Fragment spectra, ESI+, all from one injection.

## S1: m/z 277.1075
strong (>30%): 205.050 [C11H9O4+ (C4H8O lost)]
medium (5-30%): 80.948 115.076 [C6H11O2+] 120.081 149.024 [C8H5O3+] 206.053
weak (<5%): 58.895 90.977 97.065 117.926 147.044 193.050 [C10H9O4+ (C5H8O lost)] 204.043 259.097 271.896 277.108 [precursor]
-> C15H17O5+; most likely C15H16O5 as [M+H]+. No structure assigned. Estimated probability 0.89. RT 3.0 min.

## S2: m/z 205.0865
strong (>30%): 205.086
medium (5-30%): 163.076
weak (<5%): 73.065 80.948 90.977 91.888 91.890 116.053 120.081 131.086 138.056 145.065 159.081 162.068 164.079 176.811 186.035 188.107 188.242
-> Ranked ion formulas (unconfirmed): C12H13O3+ (44% of fragment height). If C12H13O3+: fragment formulas: 163.076 C10H11O2+, 159.081 C11H11O+, 145.065 C10H9O+, 131.086 C10H11+, 73.065 C4H9O+. Neutral losses: C2H2O to 163.076, C2H4O2 to 145.065. RT 3.0 min.

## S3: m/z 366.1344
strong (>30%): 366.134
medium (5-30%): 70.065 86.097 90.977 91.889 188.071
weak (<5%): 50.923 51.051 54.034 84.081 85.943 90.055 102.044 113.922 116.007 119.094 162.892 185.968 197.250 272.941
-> Fragments with one fitting formula: 90.055 C3H8NO2+, 86.097 C5H12N+, 84.081 C5H10N+, 70.065 C4H8N+, 54.034 C3H4N+. Commonly read as 86.097 (leucine or isoleucine immonium), 84.081 (lysine or pipecolate immonium), 70.065 (proline immonium), though other structures fit. RT 2.6 min.

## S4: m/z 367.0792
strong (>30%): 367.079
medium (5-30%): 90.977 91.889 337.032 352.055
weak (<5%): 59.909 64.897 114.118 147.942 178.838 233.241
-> C18H16NaO7+; most likely C18H16O7 as [M+Na]+. No structure assigned. RT 3.5 min.

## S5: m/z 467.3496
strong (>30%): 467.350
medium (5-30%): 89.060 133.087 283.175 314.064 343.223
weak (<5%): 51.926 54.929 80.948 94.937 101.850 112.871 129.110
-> Fragments with one fitting formula: 133.087 C6H13O3+, 89.060 C4H9O2+. Commonly read as 133.087 (polyethylene glycol unit), 89.060 (polyethylene glycol unit), though other structures fit. RT 6.1 min.

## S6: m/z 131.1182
strong (>30%): 72.081 [C4H10N+ (C2H5NO lost)] 86.097 [C5H12N+ (CH3NO lost)] 90.055 114.092 [C6H12NO+ (NH3 lost)]
medium (5-30%): 69.070 [C5H9+ (CH6N2O lost)] 72.045 [C3H6NO+ (C3H9N lost)] 84.081 [C5H10N+ (CH5NO lost)] 131.118 [precursor]
weak (<5%): 61.011 70.065 87.026 87.100 115.095
-> Composition C6H15N2O+; not identified further. This scan alone may not settle the call. Estimated probability 0.96. RT 0.3 min.
Chance of each structure for C6H14N2O [M+H]+: N-acetylputrescine, CC(=O)NCCCCN 0.16 | N-(5-aminopentyl)formamide, NCCCCCNC=O 0.03 | something else 0.81

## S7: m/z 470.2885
strong (>30%): 429.261 [C24H38NaO5+ (C2H3N lost)] 430.266
medium (5-30%): 81.070 [C6H9+] 91.890 95.086 [C7H11+] 109.101 [C8H13+] 134.965 143.968 169.102 [C13H13+] 213.164 [C16H21+] 220.008 258.926 273.825 315.155 362.434 380.304 381.306 398.314 399.321 416.324 417.329
weak (<5%): 103.877
-> Ion formula probably C26H41NNaO5+. This ion alone may not settle the call. Estimated probability 0.64. RT 4.1 min.

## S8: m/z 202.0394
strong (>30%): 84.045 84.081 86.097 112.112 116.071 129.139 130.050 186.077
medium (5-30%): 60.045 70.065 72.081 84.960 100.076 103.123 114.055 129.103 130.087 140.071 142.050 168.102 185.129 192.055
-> Ion formula probably C5H8N5O2S+. This ion alone may not settle the call. Some main peaks are unassigned, so the spectrum may be mixed. RT 0.3 min.

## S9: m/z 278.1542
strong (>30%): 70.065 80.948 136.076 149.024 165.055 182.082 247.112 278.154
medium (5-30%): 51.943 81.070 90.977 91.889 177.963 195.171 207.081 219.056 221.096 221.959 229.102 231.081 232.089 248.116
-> Composition C19H20NO+; not identified further. This scan alone may not settle the call. RT 3.3 min.

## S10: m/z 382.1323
strong (>30%): 90.091 [C4H12NO+] 213.091 [C14H13O2+]
medium (5-30%): 177.055 [C10H9O3+] 191.071 [C11H11O3+] 214.094
weak (<5%): 70.065 85.101 117.001 157.058 181.065 250.067 255.292
-> C18H24NO6S+; most likely C18H23NO6S as [M+H]+. No structure assigned. Estimated probability 0.74. RT 2.9 min.

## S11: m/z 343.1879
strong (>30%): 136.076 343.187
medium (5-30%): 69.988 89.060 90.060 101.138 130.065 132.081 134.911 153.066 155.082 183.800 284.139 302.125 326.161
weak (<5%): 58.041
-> Ranked ion formulas (unconfirmed): C17H23N6O2+ (67% of fragment height); C17H31N2OS2+ (39% of fragment height). If right, neutral C17H22N6O2, [M+H]+. If C17H23N6O2+: fragments: 326.161 C17H20N5O2+, 284.139 C16H18N3O2+, 155.082 C7H11N2O2+, 153.066 C7H9N2O2+, 136.076 C8H10NO+, 132.081 C9H10N+, 130.065 C9H8N+. Neutral losses: NH3 to 326.161. RT 1.1 min.

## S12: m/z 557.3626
strong (>30%): 120.081 [C8H10N+] 150.059 [C5H12NO2S+] 166.086 [C9H12NO2+] 319.242 [C16H35N2O2S+] 337.253 [C16H37N2O3S+] 486.304 [C29H44NO3S+ (H9NO3 lost)]
medium (5-30%): 104.053 [C4H10NS+] 121.101 [C9H13+] 133.032 [C5H9O2S+] 145.101 [C11H13+] 167.090 209.133 213.164 [C16H21+] 227.143 [C16H19O+] 227.180 [C17H23+] 248.128 [C14H18NO3+] 320.246 [C19H32N2O2+•] 338.256 487.307 502.332 503.335 504.315 [C29H46NO4S+ (2 H2O + NH3 lost)]
-> [M+NH4]+ of C29H49NO6S; probably Met-CA, CSCCC(NC(=O)CCC(C)C1CCC2C3C(O)CC4CC(O)CCC4(C)C3CC(O)C12C)C(=O)O or a near isomer. Estimated probability 0.85. RT 4.3 min.
Chance of each structure for C29H49NO6S [M+NH4]+: Met-CA, CSCCC(NC(=O)CCC(C)C1CCC2C3C(O)CC4CC(O)CCC4(C)C3CC(O)C12C)C(=O)O 0.10 | something else 0.90

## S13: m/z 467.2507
strong (>30%): 86.097 [C5H12N+]
medium (5-30%): 58.939 62.892 70.065 [C4H8N+] 72.081 [C4H10N+] 74.088 81.898 119.935 120.081 [C8H10N+] 163.039 [C9H7O3+] 168.036 176.107 [C11H14NO+] 211.830 215.053 219.134 [C9H19N2O4+] 221.129 [C12H17N2O2+] 231.113 [C13H15N2O2+] 248.774 285.843 316.200 456.226
-> C22H35N4O7+; most likely C22H34N4O7 as [M+H]+. No structure assigned. This scan alone may not settle the call. Estimated probability 0.93. RT 2.5 min.
Chance of each structure for C22H34N4O7 [M+H]+: CCC(C)C(NC(=O)C(NC(=O)C(N)Cc1ccccc1)C(C)O)C(=O)NC(CO)C(=O)O (in silico) 0.13 | something else 0.87

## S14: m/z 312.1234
strong (>30%): 120.081 [C8H10N+] 150.092 [C9H12NO+] 163.039 [C9H7O3+] 312.123 [precursor]
medium (5-30%): 70.066 [C4H8N+] 72.081 [C4H10N+] 86.097 91.889 121.029 [C7H5O2+] 121.085 142.110 145.065 [C10H9O+] 166.086 [C9H12NO2+] 177.055 [C10H9O3+] 248.900 251.092 266.911
weak (<5%): 126.082 173.132 181.928 231.887 263.082
-> C18H18NO4+; most likely C18H17NO4 as [M+H]+. No structure assigned. Estimated probability 0.78. RT 2.8 min.

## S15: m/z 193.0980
strong (>30%): 147.092 [C9H11N2+ (CH2O2 lost)] 193.098 [precursor]
medium (5-30%): 135.044 [C8H7O2+ (C2H6N2 lost)] 165.103 [C9H13N2O+ (CO lost)]
weak (<5%): 58.066 [C3H8N+] 59.050 [C3H7O+] 82.933 87.044 [C4H7O2+] 89.060 119.049 [C8H7O+ (C2H6N2O lost)] 119.086 133.086 138.067 141.971 142.979 148.076 148.095 148.100 [C9H12N2+•] 149.060 [C9H9O2+ (CH4N2 lost)] 151.087 166.086 170.973
-> C10H13N2O2+; most likely C10H12N2O2 as [M+H]+. No structure assigned. Estimated probability 0.82. RT 2.2 min.

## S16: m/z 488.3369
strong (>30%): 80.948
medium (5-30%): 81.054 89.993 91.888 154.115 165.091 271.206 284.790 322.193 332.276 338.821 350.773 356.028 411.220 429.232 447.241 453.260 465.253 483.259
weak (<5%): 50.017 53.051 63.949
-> Ion formula probably C29H46NO5+. This scan alone may not settle the call. Some main peaks are unassigned, so the spectrum may be mixed. RT 3.9 min.

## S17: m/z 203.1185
strong (>30%): 144.081 [C10H10N+ (C2H5NO lost)]
medium (5-30%): 86.097 90.977 132.102 145.084
weak (<5%): 81.070 84.960 87.100 91.889 109.065 [C7H9O+ (C5H6N2 lost)] 126.055 128.951 138.055 141.091 162.007 163.002 169.086 203.119 [precursor]
-> Ion formula probably C12H15N2O+. The call may need more than this one scan. Estimated probability 0.70. RT 3.1 min.
Chance of each structure for C12H14N2O [M+H]+: N-Acetyltryptamine, CC(=O)NCCc1c[nH]c2ccccc12 0.15 | something else 0.85

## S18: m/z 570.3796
strong (>30%): 120.081 [C8H10N+] 180.102 [C10H14NO2+]
medium (5-30%): 107.086 [C8H11+] 121.084 136.076 [C8H10NO+] 179.071 [C10H11O3+] 181.106 196.097 [C10H14NO3+] 209.133 [C16H17+] 211.149 [C16H19+] 213.164 [C16H21+] 227.143 [C16H19O+] 229.159 [C16H21O+] 262.144 [C15H20NO3+] 319.242 [C24H31+] 337.253 [C24H33O+] 338.257 516.350 [C34H46NO3+ (3 H2O lost)] 517.352 [C31H49O6+ (C3H3N lost)]
weak (<5%): 81.070 [C6H9+] 95.086 [C7H11+] 227.180 [C17H23+]
-> [M+H]+ of C34H51NO6; best candidate, uncertain: COC(=O)C(Cc1ccccc1)NC(=O)CCC(C)C1CCC2C3C(O)CC4CC(O)CCC4(C)C3CC(O)C12C. Class: Steroids and steroid derivatives. Estimated probability 0.50. RT 4.9 min.
Chance of each structure for C34H51NO6 [M+H]+: COC(=O)C(Cc1ccccc1)NC(=O)CCC(C)C1CCC2C3C(O)CC4CC(O)CCC4(C)C3CC(O)C12C 0.50 | something else 0.50

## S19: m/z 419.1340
strong (>30%): 389.087 [C19H17O9+ (C2H6 lost)] 419.134 [precursor]
medium (5-30%): 371.076 [C19H15O8+ (C2H8O lost)] 390.090 404.110 [C20H20O9+•] 405.114
weak (<5%): 52.929 85.029 [C4H5O2+] 86.065 99.044 111.044 117.015 129.055 [C6H9O3+] 201.046 201.112 [C10H17O4+] 266.049 301.303 361.214 372.080 386.099 386.826 391.091
-> Tentatively 7-Hydroxy-3,3',4',5,6,8-hexamethoxyflavone, COc1ccc(-c2oc3c(OC)c(O)c(OC)c(OC)c3c(=O)c2OC)cc1OC or a related isomer (C21H22O9, [M+H]+). Class: Flavonoids. Estimated probability 0.52. RT 4.0 min.
Chance of each structure for C21H22O9 [M+H]+: COc1ccc(-c2oc3c(OC)c(OC)c(OC)c(O)c3c(=O)c2OC)cc1OC 0.30 | Natsudaidain, COc1ccc(-c2oc3c(OC)c(OC)c(OC)c(OC)c3c(=O)c2O)cc1OC 0.07 | 7-Hydroxy-3,3',4',5,6,8-hexamethoxyflavone, COc1ccc(-c2oc3c(OC)c(O)c(OC)c(OC)c3c(=O)c2OC)cc1OC 0.05 | Gardenin A, COc1cc(-c2cc(=O)c3c(O)c(OC)c(OC)c(OC)c3o2)cc(OC)c1OC 0.03 | something else 0.55

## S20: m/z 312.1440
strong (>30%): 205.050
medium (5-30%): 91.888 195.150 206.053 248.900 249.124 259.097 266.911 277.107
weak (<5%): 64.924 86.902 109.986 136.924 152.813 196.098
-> C15H22NO6+; most likely C15H18O6 as [M+NH4]+. No structure assigned. Some main peaks are unassigned, so the spectrum may be mixed. RT 3.0 min.

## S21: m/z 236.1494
strong (>30%): 72.081 [C4H10N+] 84.081 [C5H10N+] 86.097 [C5H12N+] 138.055 [C7H8NO2+ (C3H14O3 lost)] 236.149 [precursor]
medium (5-30%): 60.045 [C2H6NO+] 70.065 [C4H8N+] 74.060 [C3H8NO+] 81.034 [C5H5O+] 84.045 [C4H6NO+] 84.960 94.065 [C6H8N+] 104.107 [C5H14NO+] 109.076 110.072 126.055 [C6H8NO2+] 130.087 [C6H12NO2+] 144.066 164.107 [C10H14NO+ (H8O4 lost)] 165.103 182.118 [C10H16NO2+ (3 H2O lost)] 193.134
-> Ion formula probably C10H22NO5+. Estimated probability 0.68. RT 0.3 min.

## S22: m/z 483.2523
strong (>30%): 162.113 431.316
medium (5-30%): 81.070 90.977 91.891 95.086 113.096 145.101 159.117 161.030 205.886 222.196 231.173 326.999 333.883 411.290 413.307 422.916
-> Fragments with one fitting formula: 162.113 C7H16NO3+, 159.117 C12H15+, 145.101 C11H13+, 113.096 C7H13O+, 95.086 C7H11+, 81.070 C6H9+. RT 4.2 min.

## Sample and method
Organism: Homo sapiens
MS platform: Q Exactive
Preparation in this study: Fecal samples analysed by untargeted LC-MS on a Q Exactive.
Material: feces
Clinical group: inflammatory bowel disease
Title: IBD Stool Samples Metabolomics
